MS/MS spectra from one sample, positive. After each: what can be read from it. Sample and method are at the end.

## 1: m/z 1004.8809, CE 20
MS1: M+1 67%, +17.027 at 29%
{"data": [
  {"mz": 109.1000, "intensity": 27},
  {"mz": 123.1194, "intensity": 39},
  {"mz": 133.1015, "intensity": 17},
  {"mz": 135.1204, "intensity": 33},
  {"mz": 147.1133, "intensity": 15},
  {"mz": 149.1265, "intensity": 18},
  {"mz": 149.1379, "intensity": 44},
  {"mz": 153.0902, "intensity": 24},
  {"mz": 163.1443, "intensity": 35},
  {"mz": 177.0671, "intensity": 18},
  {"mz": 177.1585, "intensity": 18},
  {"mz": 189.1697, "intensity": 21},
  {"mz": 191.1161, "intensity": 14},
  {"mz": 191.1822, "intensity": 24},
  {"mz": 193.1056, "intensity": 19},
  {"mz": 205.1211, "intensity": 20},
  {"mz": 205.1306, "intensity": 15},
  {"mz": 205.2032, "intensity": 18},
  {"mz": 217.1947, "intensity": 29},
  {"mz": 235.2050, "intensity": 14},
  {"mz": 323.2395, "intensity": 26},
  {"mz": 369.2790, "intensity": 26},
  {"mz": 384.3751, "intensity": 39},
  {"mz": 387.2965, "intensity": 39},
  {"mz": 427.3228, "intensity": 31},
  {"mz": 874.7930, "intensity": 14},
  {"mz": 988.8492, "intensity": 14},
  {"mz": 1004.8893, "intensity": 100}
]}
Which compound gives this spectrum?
Small ions: 133.1015 C10H13+. No formula scored well. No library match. Eluted at 645 s.

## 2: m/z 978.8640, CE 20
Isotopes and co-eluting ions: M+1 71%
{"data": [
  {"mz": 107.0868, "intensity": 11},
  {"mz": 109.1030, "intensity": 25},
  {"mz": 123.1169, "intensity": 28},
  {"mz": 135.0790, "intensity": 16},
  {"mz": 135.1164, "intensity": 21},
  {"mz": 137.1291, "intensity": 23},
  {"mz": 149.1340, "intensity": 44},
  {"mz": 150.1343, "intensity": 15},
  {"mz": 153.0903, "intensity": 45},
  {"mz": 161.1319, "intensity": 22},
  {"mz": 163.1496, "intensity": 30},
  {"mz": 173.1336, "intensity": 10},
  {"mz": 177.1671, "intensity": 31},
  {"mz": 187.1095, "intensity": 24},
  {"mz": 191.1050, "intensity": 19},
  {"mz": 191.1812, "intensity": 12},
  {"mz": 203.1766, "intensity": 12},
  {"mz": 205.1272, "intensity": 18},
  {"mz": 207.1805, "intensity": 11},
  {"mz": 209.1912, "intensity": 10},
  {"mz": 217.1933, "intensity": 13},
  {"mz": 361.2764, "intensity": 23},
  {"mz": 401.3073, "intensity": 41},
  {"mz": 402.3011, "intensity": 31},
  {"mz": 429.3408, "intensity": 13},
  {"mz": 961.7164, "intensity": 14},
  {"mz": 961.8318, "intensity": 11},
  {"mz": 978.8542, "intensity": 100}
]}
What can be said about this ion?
Neutral losses: NH3 to 961.8318. Small ions: 163.1496 C12H19+, 149.1340 C11H17+, 107.0868 C8H11+. No formula scored well. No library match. Eluted at 646 s.

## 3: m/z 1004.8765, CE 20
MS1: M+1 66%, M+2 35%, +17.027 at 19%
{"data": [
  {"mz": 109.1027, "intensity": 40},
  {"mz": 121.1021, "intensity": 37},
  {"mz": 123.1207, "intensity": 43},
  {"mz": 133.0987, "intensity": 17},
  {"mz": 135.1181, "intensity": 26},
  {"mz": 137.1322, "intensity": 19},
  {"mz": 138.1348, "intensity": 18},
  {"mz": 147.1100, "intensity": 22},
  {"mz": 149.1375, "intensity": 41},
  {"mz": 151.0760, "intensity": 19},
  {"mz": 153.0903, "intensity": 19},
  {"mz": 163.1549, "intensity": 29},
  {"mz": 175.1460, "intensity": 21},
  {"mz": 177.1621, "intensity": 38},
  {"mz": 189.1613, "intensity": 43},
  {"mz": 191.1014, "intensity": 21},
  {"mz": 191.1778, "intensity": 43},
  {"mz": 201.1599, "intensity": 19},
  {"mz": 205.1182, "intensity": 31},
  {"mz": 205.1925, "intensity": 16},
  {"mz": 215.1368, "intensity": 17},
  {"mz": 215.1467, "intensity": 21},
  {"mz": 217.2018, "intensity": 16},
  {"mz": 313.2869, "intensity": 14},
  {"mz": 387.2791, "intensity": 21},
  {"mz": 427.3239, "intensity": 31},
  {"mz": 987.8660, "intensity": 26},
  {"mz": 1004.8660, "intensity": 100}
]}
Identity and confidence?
Small ions: 163.1549 C6H19N4O+, 135.1181 C10H15+, 109.1027 C8H13+. No formula scored well. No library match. Eluted at 646 s.

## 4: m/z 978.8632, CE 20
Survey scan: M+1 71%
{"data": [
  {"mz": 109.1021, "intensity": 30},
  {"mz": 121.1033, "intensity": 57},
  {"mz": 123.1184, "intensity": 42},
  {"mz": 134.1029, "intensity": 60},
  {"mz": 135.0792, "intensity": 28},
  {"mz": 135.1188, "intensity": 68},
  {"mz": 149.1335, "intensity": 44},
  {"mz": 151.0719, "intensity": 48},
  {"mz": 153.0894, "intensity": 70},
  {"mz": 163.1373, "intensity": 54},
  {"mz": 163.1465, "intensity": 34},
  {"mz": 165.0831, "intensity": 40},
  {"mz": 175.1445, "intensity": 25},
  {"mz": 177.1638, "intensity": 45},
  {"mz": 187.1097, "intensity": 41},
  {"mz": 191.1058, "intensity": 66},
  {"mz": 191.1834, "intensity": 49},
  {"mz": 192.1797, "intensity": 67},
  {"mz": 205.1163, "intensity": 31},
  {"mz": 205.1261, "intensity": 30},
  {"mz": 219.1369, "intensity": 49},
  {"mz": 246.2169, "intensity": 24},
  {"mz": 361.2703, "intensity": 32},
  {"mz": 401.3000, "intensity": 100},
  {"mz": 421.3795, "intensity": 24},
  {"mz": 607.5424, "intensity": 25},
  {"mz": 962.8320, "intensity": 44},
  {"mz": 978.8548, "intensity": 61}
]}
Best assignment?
Small ions: 149.1335 C11H17+, 123.1184 C9H15+, 109.1021 C8H13+. No formula scored well. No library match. Eluted at 646 s.

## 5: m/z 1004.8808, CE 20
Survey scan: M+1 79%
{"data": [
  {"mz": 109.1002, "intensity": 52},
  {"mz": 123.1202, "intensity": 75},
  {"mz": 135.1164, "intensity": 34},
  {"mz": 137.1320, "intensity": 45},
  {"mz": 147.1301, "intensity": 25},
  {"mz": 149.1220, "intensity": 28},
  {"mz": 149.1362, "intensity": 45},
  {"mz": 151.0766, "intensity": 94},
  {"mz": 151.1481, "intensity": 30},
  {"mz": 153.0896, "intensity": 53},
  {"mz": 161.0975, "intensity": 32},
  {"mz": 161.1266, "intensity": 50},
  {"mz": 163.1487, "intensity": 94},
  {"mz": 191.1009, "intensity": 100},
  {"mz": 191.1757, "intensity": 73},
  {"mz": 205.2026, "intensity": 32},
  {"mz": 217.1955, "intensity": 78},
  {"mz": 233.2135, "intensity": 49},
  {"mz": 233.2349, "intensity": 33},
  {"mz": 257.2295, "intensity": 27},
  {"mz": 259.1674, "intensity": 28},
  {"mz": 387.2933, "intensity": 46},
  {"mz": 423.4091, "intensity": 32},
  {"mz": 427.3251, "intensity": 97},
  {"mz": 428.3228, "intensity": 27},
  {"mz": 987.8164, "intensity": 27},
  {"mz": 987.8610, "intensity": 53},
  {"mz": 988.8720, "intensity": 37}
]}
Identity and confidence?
Neutral losses: NH3 to 987.8610. Small ions: 163.1487 C12H19+. No formula scored well. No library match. Eluted at 647 s.

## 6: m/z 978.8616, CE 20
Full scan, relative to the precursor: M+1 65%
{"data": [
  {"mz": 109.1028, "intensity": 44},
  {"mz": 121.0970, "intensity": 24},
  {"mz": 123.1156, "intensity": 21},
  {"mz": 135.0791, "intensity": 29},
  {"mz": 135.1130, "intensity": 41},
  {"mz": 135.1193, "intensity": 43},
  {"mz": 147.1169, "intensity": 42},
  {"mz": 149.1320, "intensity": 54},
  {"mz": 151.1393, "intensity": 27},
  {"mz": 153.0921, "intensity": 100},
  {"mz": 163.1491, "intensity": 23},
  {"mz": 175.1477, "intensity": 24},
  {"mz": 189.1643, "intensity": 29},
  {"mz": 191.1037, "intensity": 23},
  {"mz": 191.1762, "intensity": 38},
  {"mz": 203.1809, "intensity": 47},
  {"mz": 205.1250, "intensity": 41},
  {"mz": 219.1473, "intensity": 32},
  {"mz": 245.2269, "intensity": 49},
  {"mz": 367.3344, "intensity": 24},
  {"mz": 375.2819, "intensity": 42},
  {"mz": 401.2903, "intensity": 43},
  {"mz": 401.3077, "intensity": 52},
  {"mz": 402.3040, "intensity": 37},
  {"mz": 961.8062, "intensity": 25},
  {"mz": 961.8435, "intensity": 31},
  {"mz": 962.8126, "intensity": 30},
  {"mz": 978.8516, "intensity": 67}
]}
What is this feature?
Neutral losses: NH3 to 961.8435. Small ions: 163.1491 C12H19+, 109.1028 C8H13+. No formula scored well. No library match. Eluted at 647 s.

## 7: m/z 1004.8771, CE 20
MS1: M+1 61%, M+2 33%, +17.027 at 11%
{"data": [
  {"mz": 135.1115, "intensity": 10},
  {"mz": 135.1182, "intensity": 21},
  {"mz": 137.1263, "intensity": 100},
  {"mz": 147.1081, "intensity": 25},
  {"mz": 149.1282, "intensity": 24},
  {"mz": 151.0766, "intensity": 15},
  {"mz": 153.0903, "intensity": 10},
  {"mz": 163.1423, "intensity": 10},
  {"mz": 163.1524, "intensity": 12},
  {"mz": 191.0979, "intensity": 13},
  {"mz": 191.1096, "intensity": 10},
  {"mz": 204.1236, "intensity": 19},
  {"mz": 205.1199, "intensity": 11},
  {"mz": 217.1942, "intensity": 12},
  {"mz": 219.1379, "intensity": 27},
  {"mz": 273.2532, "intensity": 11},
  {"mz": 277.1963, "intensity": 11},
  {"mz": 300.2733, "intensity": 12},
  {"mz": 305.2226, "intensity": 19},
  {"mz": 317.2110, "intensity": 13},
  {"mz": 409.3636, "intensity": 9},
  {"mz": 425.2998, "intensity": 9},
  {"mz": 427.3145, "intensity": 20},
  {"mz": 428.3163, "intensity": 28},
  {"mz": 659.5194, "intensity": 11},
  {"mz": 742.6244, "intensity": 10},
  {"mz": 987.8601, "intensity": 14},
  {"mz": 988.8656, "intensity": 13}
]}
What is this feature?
Small ions: 163.1423 C7H19N2O2+, 135.1182 C10H15+, 135.1115 C5H15N2O2+. No formula scored well. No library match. Eluted at 647 s.

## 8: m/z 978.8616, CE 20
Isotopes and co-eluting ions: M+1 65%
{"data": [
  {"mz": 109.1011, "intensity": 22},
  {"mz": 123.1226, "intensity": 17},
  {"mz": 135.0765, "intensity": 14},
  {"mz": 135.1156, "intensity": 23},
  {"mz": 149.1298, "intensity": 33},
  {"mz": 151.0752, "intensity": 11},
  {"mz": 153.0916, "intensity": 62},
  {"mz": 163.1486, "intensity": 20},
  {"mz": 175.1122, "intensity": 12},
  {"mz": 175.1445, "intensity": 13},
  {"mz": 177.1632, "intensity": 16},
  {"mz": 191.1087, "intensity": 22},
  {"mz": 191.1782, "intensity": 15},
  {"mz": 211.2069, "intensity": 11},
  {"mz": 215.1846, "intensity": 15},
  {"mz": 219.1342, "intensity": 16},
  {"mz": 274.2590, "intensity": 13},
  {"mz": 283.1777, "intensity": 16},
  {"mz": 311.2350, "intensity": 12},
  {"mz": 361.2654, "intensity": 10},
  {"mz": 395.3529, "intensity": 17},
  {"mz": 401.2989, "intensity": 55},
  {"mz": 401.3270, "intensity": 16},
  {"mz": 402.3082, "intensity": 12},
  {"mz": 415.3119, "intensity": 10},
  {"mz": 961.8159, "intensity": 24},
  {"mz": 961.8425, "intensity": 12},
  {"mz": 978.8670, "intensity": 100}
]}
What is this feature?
Neutral losses: NH3 to 961.8425. Small ions: 163.1486 C12H19+. No formula scored well. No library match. Eluted at 647 s.

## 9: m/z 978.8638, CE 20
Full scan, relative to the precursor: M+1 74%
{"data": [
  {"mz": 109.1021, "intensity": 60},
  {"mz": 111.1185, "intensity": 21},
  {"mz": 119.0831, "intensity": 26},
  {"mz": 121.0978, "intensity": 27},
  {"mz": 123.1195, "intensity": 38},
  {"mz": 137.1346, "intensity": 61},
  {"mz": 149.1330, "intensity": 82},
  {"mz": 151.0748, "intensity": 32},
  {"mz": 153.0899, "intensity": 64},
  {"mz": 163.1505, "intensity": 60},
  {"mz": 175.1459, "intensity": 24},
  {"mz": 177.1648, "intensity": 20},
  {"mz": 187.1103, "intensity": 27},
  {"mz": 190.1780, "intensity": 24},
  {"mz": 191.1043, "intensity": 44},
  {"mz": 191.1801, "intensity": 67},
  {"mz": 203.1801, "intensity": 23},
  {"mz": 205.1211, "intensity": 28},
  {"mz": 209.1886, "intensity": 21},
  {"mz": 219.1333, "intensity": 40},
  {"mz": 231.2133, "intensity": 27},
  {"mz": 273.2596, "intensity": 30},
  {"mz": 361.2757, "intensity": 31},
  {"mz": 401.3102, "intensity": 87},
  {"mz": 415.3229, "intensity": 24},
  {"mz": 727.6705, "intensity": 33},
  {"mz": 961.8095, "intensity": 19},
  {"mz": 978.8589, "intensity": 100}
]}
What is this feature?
Small ions: 149.1330 C11H17+, 111.1185 C8H15+, 109.1021 C8H13+. No formula scored well. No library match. Eluted at 648 s.

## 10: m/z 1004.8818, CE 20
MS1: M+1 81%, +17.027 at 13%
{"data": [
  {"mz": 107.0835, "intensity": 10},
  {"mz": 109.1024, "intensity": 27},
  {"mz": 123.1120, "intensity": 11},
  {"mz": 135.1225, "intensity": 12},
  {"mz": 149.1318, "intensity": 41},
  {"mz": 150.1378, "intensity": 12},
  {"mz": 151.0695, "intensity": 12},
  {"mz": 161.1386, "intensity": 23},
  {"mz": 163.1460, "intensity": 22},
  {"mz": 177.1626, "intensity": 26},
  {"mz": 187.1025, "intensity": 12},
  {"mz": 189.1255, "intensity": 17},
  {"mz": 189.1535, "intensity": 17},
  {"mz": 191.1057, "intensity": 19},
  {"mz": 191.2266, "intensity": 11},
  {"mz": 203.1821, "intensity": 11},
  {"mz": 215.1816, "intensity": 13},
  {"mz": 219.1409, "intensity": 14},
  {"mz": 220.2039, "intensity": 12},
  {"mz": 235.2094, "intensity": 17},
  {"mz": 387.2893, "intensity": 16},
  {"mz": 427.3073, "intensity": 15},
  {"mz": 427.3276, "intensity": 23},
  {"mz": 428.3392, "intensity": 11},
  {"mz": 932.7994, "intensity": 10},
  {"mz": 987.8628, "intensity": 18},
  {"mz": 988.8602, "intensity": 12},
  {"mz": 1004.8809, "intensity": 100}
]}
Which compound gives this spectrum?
Neutral losses: NH3 to 987.8628. Small ions: 109.1024 C8H13+. No formula scored well. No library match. Eluted at 648 s.

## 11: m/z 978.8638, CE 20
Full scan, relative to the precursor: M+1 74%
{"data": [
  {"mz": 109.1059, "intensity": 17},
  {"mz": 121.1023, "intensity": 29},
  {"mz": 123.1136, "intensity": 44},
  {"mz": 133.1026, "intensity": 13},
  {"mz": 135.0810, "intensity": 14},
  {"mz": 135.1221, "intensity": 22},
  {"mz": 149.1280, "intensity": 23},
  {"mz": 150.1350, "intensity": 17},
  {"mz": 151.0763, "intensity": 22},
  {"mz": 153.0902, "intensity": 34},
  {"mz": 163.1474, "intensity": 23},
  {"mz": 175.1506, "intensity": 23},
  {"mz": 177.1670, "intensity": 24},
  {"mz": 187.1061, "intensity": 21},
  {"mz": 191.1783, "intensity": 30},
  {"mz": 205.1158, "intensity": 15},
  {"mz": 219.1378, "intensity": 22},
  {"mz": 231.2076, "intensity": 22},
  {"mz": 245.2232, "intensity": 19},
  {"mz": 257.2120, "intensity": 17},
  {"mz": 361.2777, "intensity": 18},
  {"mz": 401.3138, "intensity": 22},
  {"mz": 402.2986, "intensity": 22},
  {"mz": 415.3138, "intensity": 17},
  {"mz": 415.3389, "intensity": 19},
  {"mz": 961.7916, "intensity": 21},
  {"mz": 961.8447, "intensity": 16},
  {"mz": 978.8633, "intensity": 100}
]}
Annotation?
Neutral losses: NH3 to 961.8447. No formula scored well. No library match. Eluted at 648 s.

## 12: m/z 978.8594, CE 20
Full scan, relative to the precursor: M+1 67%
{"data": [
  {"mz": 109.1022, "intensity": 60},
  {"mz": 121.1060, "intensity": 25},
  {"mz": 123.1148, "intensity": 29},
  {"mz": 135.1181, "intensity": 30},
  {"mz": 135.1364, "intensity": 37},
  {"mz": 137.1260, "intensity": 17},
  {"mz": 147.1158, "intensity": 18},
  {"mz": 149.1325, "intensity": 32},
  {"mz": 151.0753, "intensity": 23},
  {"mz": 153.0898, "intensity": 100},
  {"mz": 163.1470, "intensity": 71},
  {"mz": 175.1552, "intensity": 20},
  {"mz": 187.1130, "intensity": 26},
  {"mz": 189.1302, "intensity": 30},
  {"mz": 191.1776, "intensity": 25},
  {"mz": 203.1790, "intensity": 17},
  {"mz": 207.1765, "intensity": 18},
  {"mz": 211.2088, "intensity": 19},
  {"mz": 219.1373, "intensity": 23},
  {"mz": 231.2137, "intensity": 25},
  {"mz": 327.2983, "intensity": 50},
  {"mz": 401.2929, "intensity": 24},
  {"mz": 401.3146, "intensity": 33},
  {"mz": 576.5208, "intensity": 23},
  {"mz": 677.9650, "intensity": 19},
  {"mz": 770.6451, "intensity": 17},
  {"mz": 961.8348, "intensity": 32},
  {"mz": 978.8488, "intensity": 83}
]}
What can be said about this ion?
Neutral losses: NH3 to 961.8348. Small ions: 135.1181 C10H15+, 109.1022 C8H13+. No formula scored well. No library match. Eluted at 649 s.

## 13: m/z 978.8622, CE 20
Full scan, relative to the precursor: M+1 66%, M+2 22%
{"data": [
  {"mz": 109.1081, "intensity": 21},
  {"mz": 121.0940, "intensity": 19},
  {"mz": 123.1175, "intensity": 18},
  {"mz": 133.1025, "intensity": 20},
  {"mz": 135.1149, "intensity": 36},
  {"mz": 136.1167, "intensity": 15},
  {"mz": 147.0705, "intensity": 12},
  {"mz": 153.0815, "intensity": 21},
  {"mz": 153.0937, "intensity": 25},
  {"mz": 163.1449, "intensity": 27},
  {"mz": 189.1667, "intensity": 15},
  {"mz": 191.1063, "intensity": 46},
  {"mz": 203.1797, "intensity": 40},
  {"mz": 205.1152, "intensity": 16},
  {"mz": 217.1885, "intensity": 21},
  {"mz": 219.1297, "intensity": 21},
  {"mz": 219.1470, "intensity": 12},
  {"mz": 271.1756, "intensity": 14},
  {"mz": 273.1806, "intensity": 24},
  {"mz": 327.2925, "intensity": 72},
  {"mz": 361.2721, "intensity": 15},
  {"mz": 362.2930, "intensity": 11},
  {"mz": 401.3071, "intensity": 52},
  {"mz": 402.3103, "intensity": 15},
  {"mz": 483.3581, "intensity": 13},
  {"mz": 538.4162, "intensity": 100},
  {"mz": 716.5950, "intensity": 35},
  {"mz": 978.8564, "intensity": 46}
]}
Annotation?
Small ions: 123.1175 C9H15+. No formula scored well. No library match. Eluted at 649 s.

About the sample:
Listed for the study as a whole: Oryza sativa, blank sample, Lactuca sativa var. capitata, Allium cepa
Instrument: Waters Xevo G2 Q-Tof
Sample metadata: organism: Diospyros kaki; tissue: pericarp
Project: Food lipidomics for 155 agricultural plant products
